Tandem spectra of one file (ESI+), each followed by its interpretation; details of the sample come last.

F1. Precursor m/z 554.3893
110.0713 34 C5H8N3+
120.0812 29
136.0749 28 C8H10NO+
159.0908 17 C10H11N2+
180.1057 31
182.0775 16
195.0669 16 C13H9NO+•
199.1775 56
200.1835 30
227.1732 36 C12H23N2O2+
228.1753 18
229.1519 100
230.1539 18
233.1257 18
Assignment: Likely formula C28H51N5O6 ([M+H]+, ion C28H52N5O6+). Class: Polypeptides. A better scan would help confirm this. It comes off at 4.8 min.

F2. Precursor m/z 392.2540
86.0997 8
120.0803 100 C8H10N+
129.1025 7 C6H13N2O+
130.0624 7
130.0816 7
166.0883 13
199.1801 42 C11H23N2O+
221.1285 9 C12H17N2O2+
227.1730 10 C12H23N2O2+
233.1624 25 C14H21N2O+
245.1872 17
246.1870 6
279.1706 14 C15H23N2O3+
281.0941 7
Assignment: Likely formula C21H33N3O4 ([M+H]+, ion C21H34N3O4+). It comes off at 4.7 min.
Chance of each structure for C21H33N3O4 [M+H]+: Phe-Leu-Leu, CC(C)CC(NC(=O)C(CC(C)C)NC(=O)C(N)Cc1ccccc1)C(=O)O, p=5%; Leu-Leu-Phe, CC(C)CC(N)C(=O)NC(CC(C)C)C(=O)NC(Cc1ccccc1)C(=O)O, p=5%; Ile-Phe-Leu, CCC(C)C(N)C(=O)NC(Cc1ccccc1)C(=O)NC(CC(C)C)C(=O)O, p=4%; something else, p=86%

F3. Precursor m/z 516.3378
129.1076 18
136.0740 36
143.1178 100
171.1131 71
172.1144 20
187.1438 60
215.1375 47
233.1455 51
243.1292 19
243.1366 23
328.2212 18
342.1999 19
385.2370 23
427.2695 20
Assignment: Fragments with one fitting formula: 143.1178 C7H15N2O+. It comes off at 4.8 min.

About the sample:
Organisms in the study include: Homo sapiens, Rattus norvegicus
MS platform: maXis
Preparation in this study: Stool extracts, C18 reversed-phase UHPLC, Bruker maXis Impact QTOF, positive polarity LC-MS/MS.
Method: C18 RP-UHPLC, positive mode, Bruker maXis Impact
Material: stool
Project: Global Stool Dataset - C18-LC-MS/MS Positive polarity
